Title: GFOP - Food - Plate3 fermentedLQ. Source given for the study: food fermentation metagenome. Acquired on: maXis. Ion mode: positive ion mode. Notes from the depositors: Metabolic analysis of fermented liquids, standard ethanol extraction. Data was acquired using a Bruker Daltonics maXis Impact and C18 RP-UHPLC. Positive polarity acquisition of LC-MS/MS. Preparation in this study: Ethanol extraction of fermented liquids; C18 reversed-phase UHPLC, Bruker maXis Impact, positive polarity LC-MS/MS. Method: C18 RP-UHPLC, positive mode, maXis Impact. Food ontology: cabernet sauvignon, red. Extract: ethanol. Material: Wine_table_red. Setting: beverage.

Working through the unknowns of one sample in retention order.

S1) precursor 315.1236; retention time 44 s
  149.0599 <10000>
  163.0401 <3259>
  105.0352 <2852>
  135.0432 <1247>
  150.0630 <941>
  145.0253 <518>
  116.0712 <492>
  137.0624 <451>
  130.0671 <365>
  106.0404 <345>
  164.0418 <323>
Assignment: Likely formula C18H18O5 ([M+H]+, ion C18H19O5+).
Peaks: 149.0599 C9H9O2+ | 163.0401 C9H7O3+
Ranked candidates for C18H18O5 [M+H]+: Diethylene glycol dibenzoate, O=C(OCCOCCOC(=O)c1ccccc1)c1ccccc1 34% | COc1ccc2c(c1)OC1c3cc(OC)c(OC)cc3OCC21 7% | other 59%

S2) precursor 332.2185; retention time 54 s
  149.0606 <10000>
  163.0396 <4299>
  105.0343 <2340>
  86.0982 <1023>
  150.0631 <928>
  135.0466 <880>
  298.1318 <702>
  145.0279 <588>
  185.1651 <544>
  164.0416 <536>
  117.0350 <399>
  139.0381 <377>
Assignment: Likely formula C15H29N3O5 ([M+H]+, ion C15H30N3O5+).
Peaks: 105.0343 C7H5O+ | 149.0606 C9H9O2+ | 163.0396 C9H7O3+ | 185.1651 C10H21N2O+

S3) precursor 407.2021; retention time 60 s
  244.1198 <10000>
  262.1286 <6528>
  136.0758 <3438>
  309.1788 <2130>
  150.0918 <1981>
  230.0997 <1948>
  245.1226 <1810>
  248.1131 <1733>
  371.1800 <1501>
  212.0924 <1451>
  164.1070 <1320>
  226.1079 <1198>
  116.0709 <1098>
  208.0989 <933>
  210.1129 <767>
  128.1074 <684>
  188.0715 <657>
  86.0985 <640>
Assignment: Likely formula C17H30N2O9 ([M+H]+, ion C17H31N2O9+). Likely class: Carboxylic acids and derivatives.
Peaks: 116.0709 C5H10NO2+ | 128.1074 C7H14NO+ | 136.0758 C8H10NO+ | 150.0918 C9H12NO+ | 164.1070 C10H14NO+ | 188.0715 C11H10NO2+ | 210.1129 C11H16NO3+ | 212.0924 C10H14NO4+ | 226.1079 C11H16NO4+ | 248.1131 C10H18NO6+ | 262.1286 C11H20NO6+

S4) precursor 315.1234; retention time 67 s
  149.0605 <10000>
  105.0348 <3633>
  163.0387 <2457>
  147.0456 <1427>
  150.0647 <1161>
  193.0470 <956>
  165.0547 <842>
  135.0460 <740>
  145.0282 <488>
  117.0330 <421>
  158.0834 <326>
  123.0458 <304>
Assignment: Tentatively Diethylene glycol dibenzoate, O=C(OCCOCCOC(=O)c1ccccc1)c1ccccc1 or a related isomer (C18H18O5, [M+H]+). This scan alone may not settle the call.
Peaks: 105.0348 C7H5O+ | 117.0330 C8H5O+ | 145.0282 C9H5O2+ | 149.0605 C9H9O2+ | 163.0387 C9H7O3+ | 165.0547 C9H9O3+
Ranked candidates for C18H18O5 [M+H]+: Diethylene glycol dibenzoate, O=C(OCCOCCOC(=O)c1ccccc1)c1ccccc1 36% | other 64%

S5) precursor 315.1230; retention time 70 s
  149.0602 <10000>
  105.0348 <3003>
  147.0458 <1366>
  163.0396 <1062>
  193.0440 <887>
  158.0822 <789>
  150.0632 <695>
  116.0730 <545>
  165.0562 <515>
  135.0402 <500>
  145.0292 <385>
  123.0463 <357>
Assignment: Tentatively Diethylene glycol dibenzoate, O=C(OCCOCCOC(=O)c1ccccc1)c1ccccc1 or a related isomer (C18H18O5, [M+H]+). This scan alone may not settle the call.
Peaks: 105.0348 C7H5O+ | 149.0602 C9H9O2+ | 163.0396 C9H7O3+
Ranked candidates for C18H18O5 [M+H]+: Diethylene glycol dibenzoate, O=C(OCCOCCOC(=O)c1ccccc1)c1ccccc1 36% | other 64%

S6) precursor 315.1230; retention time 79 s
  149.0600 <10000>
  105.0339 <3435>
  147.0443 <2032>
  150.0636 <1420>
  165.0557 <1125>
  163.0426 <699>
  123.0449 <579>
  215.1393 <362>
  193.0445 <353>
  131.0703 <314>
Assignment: [M+H]+ of C18H18O5, probably Diethylene glycol dibenzoate, O=C(OCCOCCOC(=O)c1ccccc1)c1ccccc1.
Peaks: 105.0339 C7H5O+ benzoyl | 123.0449 C7H7O2+ (piece *OC(=O)c1ccccc1) | 147.0443 C9H7O2+ | 149.0600 C9H9O2+ (piece *CCOC(=O)c1ccccc1) | 165.0557 C9H9O3+ (piece *OCCOC(=O)c1ccccc1)
Ranked candidates for C18H18O5 [M+H]+: Diethylene glycol dibenzoate, O=C(OCCOCCOC(=O)c1ccccc1)c1ccccc1 81% | other 19%

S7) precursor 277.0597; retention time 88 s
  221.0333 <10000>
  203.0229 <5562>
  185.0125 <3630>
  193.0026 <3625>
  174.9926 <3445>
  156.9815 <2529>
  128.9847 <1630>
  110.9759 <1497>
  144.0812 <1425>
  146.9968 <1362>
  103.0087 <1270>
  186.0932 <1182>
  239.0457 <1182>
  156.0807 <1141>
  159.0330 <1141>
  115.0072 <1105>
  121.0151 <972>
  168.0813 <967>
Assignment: Reads as metal adduct ion.

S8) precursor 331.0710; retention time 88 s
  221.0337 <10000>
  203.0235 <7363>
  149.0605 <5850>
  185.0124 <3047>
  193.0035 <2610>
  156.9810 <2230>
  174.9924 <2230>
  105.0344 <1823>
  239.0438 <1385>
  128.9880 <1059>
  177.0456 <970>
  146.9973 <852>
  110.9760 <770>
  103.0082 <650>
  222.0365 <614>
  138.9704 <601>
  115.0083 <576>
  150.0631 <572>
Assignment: Probably not a sample metabolite as such: calcium adduct ion, CaC12H19O8+.

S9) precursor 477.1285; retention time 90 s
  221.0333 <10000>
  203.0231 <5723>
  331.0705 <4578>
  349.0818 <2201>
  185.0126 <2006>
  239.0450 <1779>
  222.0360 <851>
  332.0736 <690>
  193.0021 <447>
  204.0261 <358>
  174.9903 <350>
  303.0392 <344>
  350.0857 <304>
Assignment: Reads as metal adduct ion.

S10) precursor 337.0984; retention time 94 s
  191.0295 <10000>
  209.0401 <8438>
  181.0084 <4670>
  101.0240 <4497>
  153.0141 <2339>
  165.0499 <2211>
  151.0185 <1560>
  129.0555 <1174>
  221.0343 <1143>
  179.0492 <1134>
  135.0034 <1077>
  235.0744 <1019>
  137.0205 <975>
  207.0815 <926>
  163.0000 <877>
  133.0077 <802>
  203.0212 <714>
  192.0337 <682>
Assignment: Fragments with one fitting formula: 129.0555 C6H9O3+, 101.0240 C4H5O3+. No formula scored well. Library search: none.

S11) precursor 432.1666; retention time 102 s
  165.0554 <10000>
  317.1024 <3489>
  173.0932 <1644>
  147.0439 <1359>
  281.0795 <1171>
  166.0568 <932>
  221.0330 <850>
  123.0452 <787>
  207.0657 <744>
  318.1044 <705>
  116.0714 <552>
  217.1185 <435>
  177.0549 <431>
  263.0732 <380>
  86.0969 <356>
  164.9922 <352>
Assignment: Tentative composition C22H26NO8+.
Peaks: 116.0714 C5H10NO2+ | 123.0452 C7H7O2+ | 147.0439 C9H7O2+ | 165.0554 C9H9O3+ | 177.0549 C10H9O3+ | 207.0657 C11H11O4+ | 317.1024 C17H17O6+

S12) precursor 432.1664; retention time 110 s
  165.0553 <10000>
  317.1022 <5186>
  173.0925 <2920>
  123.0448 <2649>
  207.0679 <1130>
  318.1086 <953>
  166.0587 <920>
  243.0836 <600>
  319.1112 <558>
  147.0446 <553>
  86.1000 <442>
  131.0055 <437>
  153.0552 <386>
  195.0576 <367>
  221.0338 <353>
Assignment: Tentative composition C22H26NO8+.
Peaks: 123.0448 C7H7O2+ | 147.0446 C9H7O2+ | 165.0553 C9H9O3+ | 207.0679 C14H9NO+• | 317.1022 C17H17O6+

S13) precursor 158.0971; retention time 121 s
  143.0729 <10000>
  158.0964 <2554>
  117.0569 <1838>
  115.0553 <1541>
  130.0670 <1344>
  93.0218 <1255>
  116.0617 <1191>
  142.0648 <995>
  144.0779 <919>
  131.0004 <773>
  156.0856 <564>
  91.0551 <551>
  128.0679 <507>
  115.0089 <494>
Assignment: Likely formula C11H11N ([M+H]+, ion C11H12N+).
Peaks: 91.0551 C7H7+ loss of C4H5N | 115.0553 C9H7+ loss of C2H5N | 116.0617 C9H8+• | 117.0569 C8H7N+• | 142.0648 C10H8N+ loss of CH4 | 143.0729 C10H9N+• | 158.0964 C11H12N+ (precursor)

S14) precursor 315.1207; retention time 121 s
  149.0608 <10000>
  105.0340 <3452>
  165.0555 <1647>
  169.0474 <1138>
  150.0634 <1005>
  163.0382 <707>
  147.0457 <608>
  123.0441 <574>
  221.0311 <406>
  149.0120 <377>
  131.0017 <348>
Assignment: No formula scored well. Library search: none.

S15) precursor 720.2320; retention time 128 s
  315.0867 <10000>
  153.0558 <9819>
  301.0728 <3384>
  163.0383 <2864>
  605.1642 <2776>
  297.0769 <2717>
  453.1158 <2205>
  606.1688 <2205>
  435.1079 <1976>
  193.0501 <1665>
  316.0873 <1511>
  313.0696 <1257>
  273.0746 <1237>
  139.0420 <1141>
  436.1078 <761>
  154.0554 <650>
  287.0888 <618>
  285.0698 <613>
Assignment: Tentative composition C37H38NO14+.
Peaks: 153.0558 C8H9O3+ | 193.0501 C10H9O4+ | 297.0769 C17H13O5+ | 301.0728 C16H13O6+ | 315.0867 C17H15O6+ | 435.1079 C24H19O8+

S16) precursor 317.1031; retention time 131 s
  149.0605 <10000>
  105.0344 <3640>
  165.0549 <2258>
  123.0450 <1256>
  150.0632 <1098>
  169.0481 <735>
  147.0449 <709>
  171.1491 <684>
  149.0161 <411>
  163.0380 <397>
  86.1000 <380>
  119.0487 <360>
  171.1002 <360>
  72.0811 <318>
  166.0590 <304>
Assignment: Fragments with one fitting formula: 123.0450 C7H7O2+. No formula scored well. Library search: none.

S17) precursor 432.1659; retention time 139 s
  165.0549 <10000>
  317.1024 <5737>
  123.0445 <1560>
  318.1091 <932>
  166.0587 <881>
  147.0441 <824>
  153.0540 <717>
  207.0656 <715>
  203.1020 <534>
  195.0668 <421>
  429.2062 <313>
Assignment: Tentative composition C22H26NO8+.
Peaks: 123.0445 C7H7O2+ | 147.0441 C9H7O2+ | 165.0549 C9H9O3+ | 207.0656 C11H11O4+ | 317.1024 C17H17O6+

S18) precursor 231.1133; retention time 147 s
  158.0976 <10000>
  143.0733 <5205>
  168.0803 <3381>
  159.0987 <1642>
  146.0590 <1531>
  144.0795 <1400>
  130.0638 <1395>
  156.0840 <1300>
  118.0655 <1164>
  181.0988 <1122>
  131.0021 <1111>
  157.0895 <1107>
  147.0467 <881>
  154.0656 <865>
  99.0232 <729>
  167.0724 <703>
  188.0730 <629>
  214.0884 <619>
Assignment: [M+H]+ of C13H14N2O2, probably Tetrahydroharman-3-carboxylic acid, CC1NC(C(=O)O)Cc2c1[nH]c1ccccc21. Likely class: Harmala alkaloids. This scan alone may not settle the call.
Peaks: 118.0655 C8H8N+ | 143.0733 C10H9N+• | 154.0656 C11H8N+ loss of C2H7NO2 | 157.0895 C11H11N+• | 158.0976 C11H12N+ loss of C2H3NO2 | 168.0803 C12H10N+ loss of CH5NO2
Ranked candidates for C13H14N2O2 [M+H]+: Tetrahydroharman-3-carboxylic acid, CC1NC(C(=O)O)Cc2c1[nH]c1ccccc21 80% | other 20%

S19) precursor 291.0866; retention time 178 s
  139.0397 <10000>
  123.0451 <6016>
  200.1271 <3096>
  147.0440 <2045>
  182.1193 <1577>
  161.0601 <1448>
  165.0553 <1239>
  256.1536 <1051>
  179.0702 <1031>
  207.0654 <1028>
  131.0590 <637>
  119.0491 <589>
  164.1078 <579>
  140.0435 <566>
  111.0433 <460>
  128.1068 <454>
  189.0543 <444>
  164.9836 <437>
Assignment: [M+H]+ of C15H14O6; probably epicatechin, Oc1cc(O)c2c(c1)OC(c1ccc(O)c(O)c1)C(O)C2 or a near isomer. Likely class: Flavonoids.
Peaks: 119.0491 C8H7O+ | 123.0451 C7H7O2+ | 139.0397 C7H7O3+ | 147.0440 C9H7O2+ | 161.0601 C10H9O2+ | 165.0553 C9H9O3+ | 179.0702 C10H11O3+ | 189.0543 C11H9O3+ | 207.0654 C11H11O4+ loss of C4H4O2
Ranked candidates for C15H14O6 [M+H]+: epicatechin, Oc1cc(O)c2c(c1)OC(c1ccc(O)c(O)c1)C(O)C2 40% | other 60%

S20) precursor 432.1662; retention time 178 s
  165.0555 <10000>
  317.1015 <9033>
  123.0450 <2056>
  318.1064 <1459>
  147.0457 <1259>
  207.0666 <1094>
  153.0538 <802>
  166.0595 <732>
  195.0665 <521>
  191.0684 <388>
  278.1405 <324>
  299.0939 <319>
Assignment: Tentative composition C22H26NO8+.
Peaks: 123.0450 C7H7O2+ | 165.0555 C9H9O3+ | 195.0665 C10H11O4+ | 207.0666 C11H11O4+

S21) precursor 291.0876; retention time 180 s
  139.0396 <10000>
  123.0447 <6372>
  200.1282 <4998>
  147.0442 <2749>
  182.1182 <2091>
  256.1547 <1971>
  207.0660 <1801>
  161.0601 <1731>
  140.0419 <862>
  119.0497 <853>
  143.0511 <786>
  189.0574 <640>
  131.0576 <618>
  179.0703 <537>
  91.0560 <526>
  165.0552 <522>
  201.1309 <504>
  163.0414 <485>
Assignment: [M+H]+ of C15H14O6; best candidate, uncertain: epicatechin, Oc1cc(O)c2c(c1)OC(c1ccc(O)c(O)c1)C(O)C2. Likely class: Flavonoids.
Peaks: 119.0497 C8H7O+ | 123.0447 C7H7O2+ | 139.0396 C7H7O3+ | 147.0442 C9H7O2+ | 161.0601 C10H9O2+ | 165.0552 C9H9O3+ | 179.0703 C10H11O3+ | 207.0660 C11H11O4+ loss of C4H4O2
Ranked candidates for C15H14O6 [M+H]+: epicatechin, Oc1cc(O)c2c(c1)OC(c1ccc(O)c(O)c1)C(O)C2 56% | 3`,4,4`,5,7-Pentahydroxyflavan, Oc1cc(O)c2c(c1)OC(c1ccc(O)c(O)c1)CC2O 6% | other 38%

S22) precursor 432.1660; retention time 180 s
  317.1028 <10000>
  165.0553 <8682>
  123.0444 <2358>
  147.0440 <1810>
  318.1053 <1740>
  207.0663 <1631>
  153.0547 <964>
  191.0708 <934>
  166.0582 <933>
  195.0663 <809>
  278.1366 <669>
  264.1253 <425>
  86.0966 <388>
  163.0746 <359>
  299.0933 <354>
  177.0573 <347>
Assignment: Tentative composition C22H26NO8+.
Peaks: 123.0444 C7H7O2+ | 147.0440 C9H7O2+ | 153.0547 C8H9O3+ | 165.0553 C9H9O3+ | 191.0708 C11H11O3+ | 195.0663 C10H11O4+ | 207.0663 C11H11O4+ | 317.1028 C17H17O6+

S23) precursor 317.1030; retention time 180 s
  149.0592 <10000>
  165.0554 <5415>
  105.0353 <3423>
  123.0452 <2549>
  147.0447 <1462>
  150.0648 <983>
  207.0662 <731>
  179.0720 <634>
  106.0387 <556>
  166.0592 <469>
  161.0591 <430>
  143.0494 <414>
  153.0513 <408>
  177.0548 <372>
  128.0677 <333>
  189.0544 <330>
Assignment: Likely formula C17H16O6 ([M+H]+, ion C17H17O6+). This scan alone may not settle the call.
Peaks: 123.0452 C7H7O2+ | 143.0494 C10H7O+ | 147.0447 C9H7O2+ | 149.0592 C9H9O2+ | 165.0554 C9H9O3+ | 207.0662 C11H11O4+

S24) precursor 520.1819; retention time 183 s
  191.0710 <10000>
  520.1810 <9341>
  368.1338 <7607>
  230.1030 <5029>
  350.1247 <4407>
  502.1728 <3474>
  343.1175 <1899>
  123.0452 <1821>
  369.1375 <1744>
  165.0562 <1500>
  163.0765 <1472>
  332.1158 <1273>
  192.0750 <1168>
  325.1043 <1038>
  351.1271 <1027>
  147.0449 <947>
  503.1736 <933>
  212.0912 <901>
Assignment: Likely formula C25H29NO11 ([M+H]+, ion C25H30NO11+).
Peaks: 123.0452 C7H7O2+ | 147.0449 C9H7O2+ | 163.0765 C10H11O2+ | 191.0710 C11H11O3+ | 230.1030 C10H16NO5+ | 343.1175 C19H19O6+ | 350.1247 C17H20NO7+ | 368.1338 C17H22NO8+ | 502.1728 C25H28NO10+ loss of H2O | 520.1810 C25H30NO11+ (precursor)

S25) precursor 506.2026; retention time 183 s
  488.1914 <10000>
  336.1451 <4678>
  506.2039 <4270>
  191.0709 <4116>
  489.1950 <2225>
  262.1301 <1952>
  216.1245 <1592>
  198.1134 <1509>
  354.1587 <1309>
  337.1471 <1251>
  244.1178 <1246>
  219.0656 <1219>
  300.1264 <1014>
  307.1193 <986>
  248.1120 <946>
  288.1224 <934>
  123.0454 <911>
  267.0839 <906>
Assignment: Likely formula C25H31NO10 ([M+H]+, ion C25H32NO10+).
Peaks: 123.0454 C7H7O2+ | 191.0709 C11H11O3+ | 198.1134 C10H16NO3+ | 216.1245 C10H18NO4+ | 219.0656 C12H11O4+ | 244.1178 C11H18NO5+ | 262.1301 C11H20NO6+ | 307.1193 C16H19O6+ | 336.1451 C17H22NO6+ | 488.1914 C25H30NO9+ loss of H2O | 506.2039 C25H32NO10+ (precursor)
